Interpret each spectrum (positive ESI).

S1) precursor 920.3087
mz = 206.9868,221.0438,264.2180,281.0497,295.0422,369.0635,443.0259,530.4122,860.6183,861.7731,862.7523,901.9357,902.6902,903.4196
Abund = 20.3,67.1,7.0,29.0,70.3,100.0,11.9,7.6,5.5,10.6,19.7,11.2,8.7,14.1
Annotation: Likely siloxane background ion. A better scan would help confirm this. tR 25.1 min.

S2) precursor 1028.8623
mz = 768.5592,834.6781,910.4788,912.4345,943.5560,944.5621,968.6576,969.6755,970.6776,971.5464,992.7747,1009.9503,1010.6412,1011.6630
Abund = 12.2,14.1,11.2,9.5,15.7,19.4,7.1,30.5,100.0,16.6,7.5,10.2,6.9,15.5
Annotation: Best ion formula, uncertain: C67H114NO6+. A better scan would help confirm this. Some main peaks are unassigned, so the spectrum may be mixed. tR 21.4 min.

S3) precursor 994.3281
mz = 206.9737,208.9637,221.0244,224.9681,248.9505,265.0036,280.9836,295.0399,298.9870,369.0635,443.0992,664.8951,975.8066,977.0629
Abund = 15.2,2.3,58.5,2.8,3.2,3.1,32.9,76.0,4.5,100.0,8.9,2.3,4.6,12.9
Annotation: Likely siloxane background ion. A better scan would help confirm this. tR 25.4 min.

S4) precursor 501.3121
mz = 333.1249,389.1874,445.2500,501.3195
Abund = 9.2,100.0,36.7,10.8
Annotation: C30H46O4P+; most likely C30H45O4P as [M+H]+. No structure assigned. tR 11.6 min.
Ranked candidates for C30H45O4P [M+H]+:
CC1c2cc(C(C)(C)C)cc(C(C)(C)C)c2OP(=O)(O)Oc2c1cc(C(C)(C)C)cc2C(C)(C)C: 0.22
Cc1c(C(C)(C)C)cc(C(C)(C)C)c2c1-c1c(C)c(C(C)(C)C)cc(C(C)(C)C)c1OP(=O)(O)O2: 0.06
CC(C)(C)c1cc2c(c(C(C)(C)C)c1)OP(=O)(O)Oc1c(cc(C(C)(C)C)cc1C(C)(C)C)CC2: 0.04
not listed: 0.68
Peak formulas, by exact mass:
333.1249 C18H22O4P+
389.1874 C22H30O4P+
445.2500 C26H38O4P+

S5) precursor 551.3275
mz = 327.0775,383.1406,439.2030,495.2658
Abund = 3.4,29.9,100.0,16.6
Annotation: [M+H]+ of C34H47O4P; best candidate, uncertain: bis(2,4-ditert-butylphenyl) phenyl phosphate, CC(C)(C)c1ccc(OP(=O)(Oc2ccccc2)Oc2ccc(C(C)(C)C)cc2C(C)(C)C)c(C(C)(C)C)c1. Likely class: Organic phosphoric acids and derivatives. tR 15.1 min.
Ranked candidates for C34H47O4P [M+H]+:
bis(2,4-ditert-butylphenyl) phenyl phosphate, CC(C)(C)c1ccc(OP(=O)(Oc2ccccc2)Oc2ccc(C(C)(C)C)cc2C(C)(C)C)c(C(C)(C)C)c1: 0.55
not listed: 0.45
Peak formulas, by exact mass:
383.1406 C22H24O4P+
439.2030 C26H32O4P+
495.2658 C30H40O4P+

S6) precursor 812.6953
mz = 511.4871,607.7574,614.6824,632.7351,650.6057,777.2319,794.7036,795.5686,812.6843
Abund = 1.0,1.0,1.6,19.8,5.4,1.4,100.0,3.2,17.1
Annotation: The ion is C48H94NO8+. A better scan would help confirm this. Some main peaks are unassigned, so the spectrum may be mixed. tR 24.4 min.

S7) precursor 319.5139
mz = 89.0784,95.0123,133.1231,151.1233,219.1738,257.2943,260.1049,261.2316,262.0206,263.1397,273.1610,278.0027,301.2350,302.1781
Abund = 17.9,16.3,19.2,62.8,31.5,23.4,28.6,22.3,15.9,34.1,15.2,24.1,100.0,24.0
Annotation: No formula scored well. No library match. tR 13.7 min.

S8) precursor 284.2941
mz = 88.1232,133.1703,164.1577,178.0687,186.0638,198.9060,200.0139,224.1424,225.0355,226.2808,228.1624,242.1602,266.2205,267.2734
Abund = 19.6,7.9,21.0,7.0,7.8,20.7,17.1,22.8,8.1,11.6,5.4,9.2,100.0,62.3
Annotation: Best ion formula, uncertain: C18H38NO+. tR 12.5 min.

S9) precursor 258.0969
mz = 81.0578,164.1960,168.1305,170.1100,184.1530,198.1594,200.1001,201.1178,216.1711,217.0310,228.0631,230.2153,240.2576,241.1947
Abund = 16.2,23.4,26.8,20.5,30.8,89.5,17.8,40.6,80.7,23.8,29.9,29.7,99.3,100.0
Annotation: No formula scored well. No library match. tR 25.4 min.

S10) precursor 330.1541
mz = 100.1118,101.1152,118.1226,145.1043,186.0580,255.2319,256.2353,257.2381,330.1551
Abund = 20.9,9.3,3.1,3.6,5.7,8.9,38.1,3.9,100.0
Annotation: Low-mass fragments fit 118.1226 C6H16NO+, 100.1118 C6H14N+. No formula scored well. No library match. tR 11.0 min.

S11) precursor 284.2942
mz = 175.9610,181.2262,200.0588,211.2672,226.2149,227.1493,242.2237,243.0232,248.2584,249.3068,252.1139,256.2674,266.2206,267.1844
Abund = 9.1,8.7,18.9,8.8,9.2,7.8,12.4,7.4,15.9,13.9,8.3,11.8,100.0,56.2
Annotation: Best ion formula, uncertain: C18H38NO+. A better scan would help confirm this. tR 13.0 min.

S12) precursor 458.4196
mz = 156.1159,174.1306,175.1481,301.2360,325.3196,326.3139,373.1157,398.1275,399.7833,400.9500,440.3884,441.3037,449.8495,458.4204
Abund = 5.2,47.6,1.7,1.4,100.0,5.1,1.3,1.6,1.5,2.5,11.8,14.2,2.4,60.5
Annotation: Best ion formula, uncertain: C27H56NO4+. A better scan would help confirm this. tR 15.1 min.

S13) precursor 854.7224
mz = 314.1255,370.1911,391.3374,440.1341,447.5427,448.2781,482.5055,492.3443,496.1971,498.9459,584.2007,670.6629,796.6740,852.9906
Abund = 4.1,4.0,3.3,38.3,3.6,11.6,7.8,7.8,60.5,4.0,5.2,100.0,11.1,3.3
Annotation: Best ion formula, uncertain: C54H96NO6+. A better scan would help confirm this. tR 17.4 min.

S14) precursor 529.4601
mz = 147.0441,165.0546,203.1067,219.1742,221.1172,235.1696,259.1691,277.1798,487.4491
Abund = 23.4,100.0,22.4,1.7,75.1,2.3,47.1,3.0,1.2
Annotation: [M+H]+ of C35H60O3; a weak lead is CCCCCCCCCCCCCCCCCCOC(=O)C=Cc1cc(C(C)(C)C)c(O)c(C(C)(C)C)c1 or something close to it. Likely class: Fatty Acyls. tR 24.0 min.
Ranked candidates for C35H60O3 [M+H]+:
CCCCCCCCCCCCCCCCCCOC(=O)C=Cc1cc(C(C)(C)C)c(O)c(C(C)(C)C)c1: 0.70
not listed: 0.30
Peak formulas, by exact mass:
147.0441 C9H7O2+
165.0546 C9H9O3+
203.1067 C13H15O2+
221.1172 C13H17O3+
259.1691 C17H23O2+

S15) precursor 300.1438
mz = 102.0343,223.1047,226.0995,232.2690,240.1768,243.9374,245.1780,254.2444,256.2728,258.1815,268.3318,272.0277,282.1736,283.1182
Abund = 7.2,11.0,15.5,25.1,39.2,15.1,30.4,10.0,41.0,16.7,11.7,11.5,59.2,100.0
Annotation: Losses from the precursor: NH3 to 283.1182. Low-mass fragments fit 102.0343 C7H4N+. No formula scored well. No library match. tR 27.1 min.

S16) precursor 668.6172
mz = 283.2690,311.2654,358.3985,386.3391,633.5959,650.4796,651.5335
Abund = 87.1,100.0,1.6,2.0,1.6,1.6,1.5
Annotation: Best ion formula, uncertain: C41H82NO5+. Some main peaks are unassigned, so the spectrum may be mixed. tR 22.6 min.

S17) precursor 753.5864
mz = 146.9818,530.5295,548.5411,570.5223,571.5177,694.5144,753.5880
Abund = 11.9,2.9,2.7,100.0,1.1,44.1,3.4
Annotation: Probably SM 36:1;O2, C41H83N2O6P, as [M+Na]+. tR 20.3 min.
Peak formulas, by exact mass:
694.5144 C38H74NNaO6P+
753.5880 C41H83N2NaO6P+ precursor

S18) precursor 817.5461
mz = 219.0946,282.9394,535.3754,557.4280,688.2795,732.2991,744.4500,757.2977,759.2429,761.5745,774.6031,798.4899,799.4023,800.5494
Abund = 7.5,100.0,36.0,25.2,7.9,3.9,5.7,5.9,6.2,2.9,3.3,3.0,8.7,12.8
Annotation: Best ion formula, uncertain: C48H73N4O7+. Another ion of the same compound would help confirm this. Some main peaks are unassigned, so the spectrum may be mixed. tR 13.7 min.

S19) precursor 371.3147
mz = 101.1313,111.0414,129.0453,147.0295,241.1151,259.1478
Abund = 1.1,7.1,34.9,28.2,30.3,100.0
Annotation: The ion is C22H43O4+. A better scan would help confirm this. Some main peaks are unassigned, so the spectrum may be mixed. tR 11.9 min.

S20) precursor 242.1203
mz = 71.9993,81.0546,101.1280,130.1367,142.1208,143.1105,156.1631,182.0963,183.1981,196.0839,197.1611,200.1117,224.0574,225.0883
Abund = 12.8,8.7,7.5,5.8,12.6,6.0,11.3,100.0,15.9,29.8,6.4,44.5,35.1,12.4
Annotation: Best ion formula, uncertain: C12H20NO2S+. A better scan would help confirm this. Some main peaks are unassigned, so the spectrum may be mixed. tR 33.6 min.

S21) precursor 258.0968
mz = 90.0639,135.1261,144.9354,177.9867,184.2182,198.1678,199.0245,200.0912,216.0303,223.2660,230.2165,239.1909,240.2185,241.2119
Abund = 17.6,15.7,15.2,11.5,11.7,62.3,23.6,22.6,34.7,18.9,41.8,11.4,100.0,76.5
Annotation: Losses from the precursor: C3H9N to 199.0245. No formula scored well. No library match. tR 27.6 min.

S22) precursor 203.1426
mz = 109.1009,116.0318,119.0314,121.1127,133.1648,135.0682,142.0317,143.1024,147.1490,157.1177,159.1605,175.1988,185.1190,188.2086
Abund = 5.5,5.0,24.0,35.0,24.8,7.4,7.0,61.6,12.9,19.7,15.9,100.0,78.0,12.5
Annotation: No formula scored well. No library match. tR 14.4 min.

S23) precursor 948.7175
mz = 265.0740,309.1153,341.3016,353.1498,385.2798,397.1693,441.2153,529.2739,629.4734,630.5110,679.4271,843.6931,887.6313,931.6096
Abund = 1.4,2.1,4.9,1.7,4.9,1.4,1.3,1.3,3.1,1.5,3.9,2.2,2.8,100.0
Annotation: The ion is C48H102NO16+. A better scan would help confirm this. Some main peaks are unassigned, so the spectrum may be mixed. tR 11.1 min.

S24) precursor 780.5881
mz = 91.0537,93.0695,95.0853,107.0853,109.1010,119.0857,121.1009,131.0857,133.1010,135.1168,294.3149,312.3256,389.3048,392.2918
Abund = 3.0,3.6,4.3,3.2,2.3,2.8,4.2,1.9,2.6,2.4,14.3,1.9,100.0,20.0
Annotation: The ion is C45H83NO7P+. Likely class: Glycerophospholipids. A better scan would help confirm this. tR 22.7 min.
Peak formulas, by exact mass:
95.0853 C7H11+
121.1009 C9H13+
294.3149 C20H40N+
389.3048 C25H41O3+

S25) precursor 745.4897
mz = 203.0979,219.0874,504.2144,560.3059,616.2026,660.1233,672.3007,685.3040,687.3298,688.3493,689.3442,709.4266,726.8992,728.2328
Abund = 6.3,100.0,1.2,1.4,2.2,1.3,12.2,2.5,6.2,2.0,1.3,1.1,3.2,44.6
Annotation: Best ion formula, uncertain: C44H65N4O6+. Another ion of the same compound would help confirm this. tR 11.3 min.

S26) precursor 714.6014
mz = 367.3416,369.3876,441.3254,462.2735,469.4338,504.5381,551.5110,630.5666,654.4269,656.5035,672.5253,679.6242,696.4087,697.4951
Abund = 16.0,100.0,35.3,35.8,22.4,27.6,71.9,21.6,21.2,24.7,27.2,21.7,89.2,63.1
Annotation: Best ion formula, uncertain: C45H80NO5+. A better scan would help confirm this. tR 26.9 min.

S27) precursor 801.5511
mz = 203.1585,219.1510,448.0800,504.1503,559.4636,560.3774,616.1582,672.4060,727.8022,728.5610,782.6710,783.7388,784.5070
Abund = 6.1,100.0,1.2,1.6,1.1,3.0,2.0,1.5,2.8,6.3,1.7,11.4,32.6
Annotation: C48H73N4O6+; most likely C48H69N3O6 as [M+NH4]+. No structure assigned. Another ion of the same compound would help confirm this. tR 14.5 min.
Peak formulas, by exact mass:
219.1510 C13H19N2O+

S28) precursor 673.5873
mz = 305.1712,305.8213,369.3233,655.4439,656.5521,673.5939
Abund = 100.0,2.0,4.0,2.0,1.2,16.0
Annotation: Best ion formula, uncertain: C40H78N2NaO4+. tR 29.1 min.
Peak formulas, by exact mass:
305.1712 C16H26NaO4+
673.5939 C40H78N2NaO4+ precursor

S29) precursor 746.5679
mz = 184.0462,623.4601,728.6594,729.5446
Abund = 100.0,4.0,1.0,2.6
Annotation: Best ion formula, uncertain: C41H81NO8P+. A better scan would help confirm this. tR 19.5 min.

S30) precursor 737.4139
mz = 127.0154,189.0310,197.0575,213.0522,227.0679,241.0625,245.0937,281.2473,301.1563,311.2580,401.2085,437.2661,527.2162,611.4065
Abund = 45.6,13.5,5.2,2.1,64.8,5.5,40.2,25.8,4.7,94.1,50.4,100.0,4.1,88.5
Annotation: Tentative formulas, best first: C45H57N2O7+ (100% of fragment height). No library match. tR 12.2 min.

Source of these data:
Sample origin: Homo sapiens
Mass spectrometer: LTQ Velos ETD
Clinical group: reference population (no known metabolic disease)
Material: cerebrospinal fluid
Method: lipidomics LC-MS/MS positive mode
Dataset: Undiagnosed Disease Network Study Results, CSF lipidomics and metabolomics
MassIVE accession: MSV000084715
